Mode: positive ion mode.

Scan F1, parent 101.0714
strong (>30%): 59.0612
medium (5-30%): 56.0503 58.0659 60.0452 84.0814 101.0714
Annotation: Likely formula C4H8N2O ([M+H]+, ion C4H9N2O+). It comes off at 7.6 min.
Peak formulas, by exact mass: 101.0714: C4H9N2O+ (precursor) | 60.0452: C2H6NO+ | 59.0612: C2H7N2+ | 58.0659: C3H8N+ | 56.0503: C3H6N+

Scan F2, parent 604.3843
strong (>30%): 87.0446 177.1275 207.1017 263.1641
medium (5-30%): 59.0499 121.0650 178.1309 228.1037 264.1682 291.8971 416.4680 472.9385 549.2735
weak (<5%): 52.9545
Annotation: Likely Cc1cc(CCC(=O)OCCOCCOCCOC(=O)CCc2cc(C)c(O)c(C(C)(C)C)c2)cc(C(C)(C)C)c1O (C34H50O8, [M+NH4]+). It comes off at 7.7 min.
Ranked candidates for C34H50O8 [M+NH4]+: Cc1cc(CCC(=O)OCCOCCOCCOC(=O)CCc2cc(C)c(O)c(C(C)(C)C)c2)cc(C(C)(C)C)c1O, p=0.84 | not listed, p=0.16
Peak formulas, by exact mass: 263.1641: C16H23O3+ (*CCOC(=O)CCc1cc(C)c(O)c(C(C)(C)C)c1) | 207.1017: C12H15O3+ | 177.1275: C12H17O+ (*Cc1cc(C)c(O)c(C(C)(C)C)c1) | 121.0650: C8H9O+ | 87.0446: C4H7O2+ | 59.0499: C3H7O+

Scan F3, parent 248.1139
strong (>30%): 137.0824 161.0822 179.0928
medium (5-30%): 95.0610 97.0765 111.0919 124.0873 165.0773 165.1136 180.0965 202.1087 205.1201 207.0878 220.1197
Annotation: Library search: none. No confident formula. Precursor loses CO to 220.1197. It comes off at 7.8 min.

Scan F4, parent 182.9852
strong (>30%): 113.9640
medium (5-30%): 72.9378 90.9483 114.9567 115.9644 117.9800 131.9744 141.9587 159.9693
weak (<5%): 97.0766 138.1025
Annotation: Likely inorganic or metal-containing ion. It comes off at 7.8 min.

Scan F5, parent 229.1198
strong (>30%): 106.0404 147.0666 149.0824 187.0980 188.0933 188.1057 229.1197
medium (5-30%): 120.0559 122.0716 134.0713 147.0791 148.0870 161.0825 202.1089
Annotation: Tentative composition C11H13N6+. It comes off at 7.8 min.
Peak formulas, by exact mass: 229.1197: C11H13N6+ (precursor) | 202.1089: C10H12N5+ | 188.1057: C10H12N4+• | 188.0933: C9H10N5+ | 187.0980: C10H11N4+ | 161.0825: C8H9N4+ | 149.0824: C7H9N4+ | 148.0870: C8H10N3+ | 147.0791: C8H9N3+• | 147.0666: C7H7N4+ | 134.0713: C7H8N3+ | 122.0716: C6H8N3+ | 120.0559: C6H6N3+ | 106.0404: C5H4N3+

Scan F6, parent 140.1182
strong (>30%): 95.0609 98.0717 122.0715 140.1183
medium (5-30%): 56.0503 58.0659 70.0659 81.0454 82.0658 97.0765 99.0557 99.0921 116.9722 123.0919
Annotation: Likely formula C7H13N3 ([M+H]+, ion C7H14N3+). It comes off at 7.8 min.
Peak formulas, by exact mass: 140.1183: C7H14N3+ (precursor) | 123.0919: C7H11N2+ | 99.0921: C5H11N2+ | 98.0717: C4H8N3+ | 97.0765: C5H9N2+ | 95.0609: C5H7N2+ | 82.0658: C5H8N+ | 81.0454: C4H5N2+ | 70.0659: C4H8N+ | 58.0659: C3H8N+ | 56.0503: C3H6N+

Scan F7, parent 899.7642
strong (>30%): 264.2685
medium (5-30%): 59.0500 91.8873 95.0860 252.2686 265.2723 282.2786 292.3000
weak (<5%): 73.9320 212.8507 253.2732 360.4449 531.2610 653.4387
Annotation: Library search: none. No confident formula. It comes off at 7.6 min.

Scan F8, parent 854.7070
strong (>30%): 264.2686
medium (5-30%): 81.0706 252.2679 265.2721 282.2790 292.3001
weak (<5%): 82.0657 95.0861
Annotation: Tentative composition C50H96NO9+. It comes off at 7.7 min.
Peak formulas, by exact mass: 292.3001: C20H38N+ | 282.2790: C18H36NO+ | 264.2686: C18H34N+ | 95.0861: C7H11+ | 82.0657: C5H8N+ | 81.0706: C6H9+

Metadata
Acquired on: Q Exactive
Study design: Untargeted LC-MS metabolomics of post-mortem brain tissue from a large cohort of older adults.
This injection: run type: blank
Project: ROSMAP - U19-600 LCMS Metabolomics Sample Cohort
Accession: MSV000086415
